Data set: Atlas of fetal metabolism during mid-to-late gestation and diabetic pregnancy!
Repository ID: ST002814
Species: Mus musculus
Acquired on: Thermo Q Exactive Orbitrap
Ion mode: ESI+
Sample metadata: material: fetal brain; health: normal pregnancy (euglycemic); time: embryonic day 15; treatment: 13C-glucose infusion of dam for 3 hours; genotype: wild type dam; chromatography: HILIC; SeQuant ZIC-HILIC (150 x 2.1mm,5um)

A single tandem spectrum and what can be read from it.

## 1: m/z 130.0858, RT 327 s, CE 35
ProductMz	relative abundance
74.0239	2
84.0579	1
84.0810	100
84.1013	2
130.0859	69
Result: Likely formula C6H11NO2 ([M+H]+, ion C6H12NO2+). Class: Carboxylic acids and derivatives. (p = 0.75).
Peak assignments: 130.0859 = C6H12NO2+ (precursor); 84.0810 = C5H10N+ (CH2O2 lost)
